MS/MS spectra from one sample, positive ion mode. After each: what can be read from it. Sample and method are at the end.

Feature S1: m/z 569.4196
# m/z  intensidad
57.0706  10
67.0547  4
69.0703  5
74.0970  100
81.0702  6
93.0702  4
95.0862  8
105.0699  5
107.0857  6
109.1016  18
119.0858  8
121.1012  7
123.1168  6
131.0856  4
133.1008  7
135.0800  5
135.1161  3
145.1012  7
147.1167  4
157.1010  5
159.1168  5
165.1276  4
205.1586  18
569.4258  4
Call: Low-mass fragments fit 159.1168 C12H15+, 145.1012 C11H13+, 123.1168 C9H15+, 121.1012 C9H13+, 119.0858 C9H11+, 109.1016 C8H13+, 107.0857 C8H11+, 105.0699 C8H9+, 81.0702 C6H9+, 74.0970 C4H12N+, 69.0703 C5H9+. RT = 855 s

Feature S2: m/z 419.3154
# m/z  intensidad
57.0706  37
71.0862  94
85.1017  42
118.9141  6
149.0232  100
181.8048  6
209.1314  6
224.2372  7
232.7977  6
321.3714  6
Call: Ranked ion formulas (unconfirmed): C26H43O4+ (score 0.86, explains 56%). If right, neutral C26H42O4, [M+H]+. If C26H43O4+: peaks explained: 149.0232 C8H5O3+, 85.1017 C6H13+, 71.0862 C5H11+, 57.0706 C4H9+. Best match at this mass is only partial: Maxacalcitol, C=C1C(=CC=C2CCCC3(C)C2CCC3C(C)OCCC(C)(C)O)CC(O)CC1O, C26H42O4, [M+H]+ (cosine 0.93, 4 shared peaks). RT = 880 s

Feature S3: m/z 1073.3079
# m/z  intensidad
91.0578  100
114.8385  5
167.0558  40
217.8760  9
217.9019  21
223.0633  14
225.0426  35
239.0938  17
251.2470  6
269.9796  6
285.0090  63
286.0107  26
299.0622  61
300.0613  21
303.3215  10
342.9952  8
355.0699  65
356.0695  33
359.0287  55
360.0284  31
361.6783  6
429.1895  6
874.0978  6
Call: Reads as siloxane background ion. RT = 848 s

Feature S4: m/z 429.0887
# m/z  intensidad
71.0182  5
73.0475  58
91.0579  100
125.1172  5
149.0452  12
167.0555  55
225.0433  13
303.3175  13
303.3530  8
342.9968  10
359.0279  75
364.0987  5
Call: Reads as siloxane background ion. RT = 835 s

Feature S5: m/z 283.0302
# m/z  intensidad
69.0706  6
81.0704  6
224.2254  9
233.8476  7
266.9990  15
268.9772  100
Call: Reads as inorganic or metal-containing ion. A better scan would help confirm this. RT = 877 s

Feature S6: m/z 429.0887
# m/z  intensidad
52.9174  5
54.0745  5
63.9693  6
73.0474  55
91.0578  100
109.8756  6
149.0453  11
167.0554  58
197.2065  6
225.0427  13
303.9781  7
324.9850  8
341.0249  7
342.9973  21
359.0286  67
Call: Reads as siloxane background ion. RT = 873 s

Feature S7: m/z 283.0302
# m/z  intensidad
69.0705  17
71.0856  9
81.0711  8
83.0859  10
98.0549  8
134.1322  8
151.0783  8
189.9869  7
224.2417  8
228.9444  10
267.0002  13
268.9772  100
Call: Reads as inorganic or metal-containing ion. A better scan would help confirm this. RT = 853 s

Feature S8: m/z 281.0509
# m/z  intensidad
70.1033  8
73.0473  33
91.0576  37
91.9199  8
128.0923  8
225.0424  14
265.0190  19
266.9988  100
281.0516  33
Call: Reads as siloxane background ion. RT = 845 s

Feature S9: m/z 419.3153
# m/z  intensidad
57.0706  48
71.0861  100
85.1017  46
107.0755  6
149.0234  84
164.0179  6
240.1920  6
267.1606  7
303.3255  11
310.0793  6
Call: Low-mass fragments fit 85.1017 C6H13+, 71.0861 C5H11+. RT = 834 s

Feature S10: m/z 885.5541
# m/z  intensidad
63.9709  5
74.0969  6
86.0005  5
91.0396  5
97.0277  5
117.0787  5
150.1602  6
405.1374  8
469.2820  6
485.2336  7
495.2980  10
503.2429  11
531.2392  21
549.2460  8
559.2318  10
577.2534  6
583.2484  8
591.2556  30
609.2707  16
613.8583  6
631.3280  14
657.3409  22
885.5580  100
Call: Low-mass fragments fit 91.0396 C3H7O3+, 74.0969 C4H12N+. RT = 847 s

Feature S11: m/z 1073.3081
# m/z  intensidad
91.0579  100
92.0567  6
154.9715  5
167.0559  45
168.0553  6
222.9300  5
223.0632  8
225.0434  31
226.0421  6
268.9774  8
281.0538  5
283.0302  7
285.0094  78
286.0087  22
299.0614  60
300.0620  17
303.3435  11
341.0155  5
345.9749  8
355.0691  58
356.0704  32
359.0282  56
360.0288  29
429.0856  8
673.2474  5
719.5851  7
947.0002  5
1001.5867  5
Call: Reads as siloxane background ion. RT = 871 s

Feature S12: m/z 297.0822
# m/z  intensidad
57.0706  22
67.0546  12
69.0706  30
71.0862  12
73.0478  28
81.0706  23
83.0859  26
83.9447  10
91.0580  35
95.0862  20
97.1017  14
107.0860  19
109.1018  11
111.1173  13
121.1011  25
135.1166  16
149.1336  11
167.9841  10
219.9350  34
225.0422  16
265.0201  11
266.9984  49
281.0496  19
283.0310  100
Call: Low-mass fragments fit 83.0859 C6H11+, 71.0862 C5H11+, 67.0546 C5H7+. RT = 842 s

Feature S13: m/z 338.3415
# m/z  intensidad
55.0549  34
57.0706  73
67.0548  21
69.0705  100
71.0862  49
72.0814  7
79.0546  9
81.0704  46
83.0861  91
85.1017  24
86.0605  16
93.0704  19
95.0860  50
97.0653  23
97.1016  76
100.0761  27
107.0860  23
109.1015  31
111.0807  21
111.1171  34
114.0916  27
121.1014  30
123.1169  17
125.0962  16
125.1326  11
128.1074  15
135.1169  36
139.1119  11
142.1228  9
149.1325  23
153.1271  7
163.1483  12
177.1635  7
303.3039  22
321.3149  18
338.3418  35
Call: C22H44NO+; most likely C22H43NO as [M+H]+. No structure assigned. Likely class: Fatty Acyls. RT = 837 s.
Fragment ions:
- m/z 55.0549 C4H7+
- m/z 57.0706 C4H9+
- m/z 67.0548 C5H7+
- m/z 69.0705 C5H9+
- m/z 71.0862 C5H11+
- m/z 72.0814 C4H10N+
- m/z 79.0546 C6H7+
- m/z 81.0704 C6H9+
- m/z 83.0861 C6H11+
- m/z 85.1017 C6H13+
- m/z 86.0605 C4H8NO+
- m/z 93.0704 C7H9+
- m/z 95.0860 C7H11+
- m/z 97.0653 C6H9O+
- m/z 97.1016 C7H13+
- m/z 100.0761 C5H10NO+
- m/z 107.0860 C8H11+
- m/z 109.1015 C8H13+
- m/z 111.0807 C7H11O+
- m/z 111.1171 C8H15+
- m/z 114.0916 C6H12NO+
- m/z 121.1014 C9H13+
- m/z 123.1169 C9H15+
- m/z 125.0962 C8H13O+
- m/z 125.1326 C9H17+
- m/z 128.1074 C7H14NO+
- m/z 135.1169 C10H15+
- m/z 139.1119 C9H15O+ loss of C13H29N
- m/z 142.1228 C8H16NO+ loss of C14H28
- m/z 149.1325 C11H17+ loss of C11H27NO
- m/z 153.1271 C10H17O+ loss of C12H27N
- m/z 163.1483 C12H19+ loss of C10H25NO
- m/z 177.1635 C13H21+ loss of C9H23NO
- m/z 338.3418 C22H44NO+ precursor

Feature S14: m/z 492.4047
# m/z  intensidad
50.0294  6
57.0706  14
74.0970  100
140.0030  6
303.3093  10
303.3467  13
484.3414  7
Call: Tentative composition C30H54NO4+. A better scan would help confirm this. RT = 856 s.
Fragment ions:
- m/z 57.0706 C4H9+

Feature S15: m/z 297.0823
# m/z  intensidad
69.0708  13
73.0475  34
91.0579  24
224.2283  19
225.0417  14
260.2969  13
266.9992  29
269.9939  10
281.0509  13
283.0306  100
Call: Reads as iron adduct ion (FeC10H25O4S+). RT = 885 s

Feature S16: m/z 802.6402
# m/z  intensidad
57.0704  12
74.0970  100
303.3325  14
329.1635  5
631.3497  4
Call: Low-mass fragments fit 74.0970 C4H12N+, 57.0704 C4H9+. RT = 879 s

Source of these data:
Species: Nostoc sp. PCC 7120
Acquired on: Q Exactive HF
Material: culture supernatant (SPE)
Method: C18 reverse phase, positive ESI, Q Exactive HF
Extract: solid-phase extraction of supernatant
Title: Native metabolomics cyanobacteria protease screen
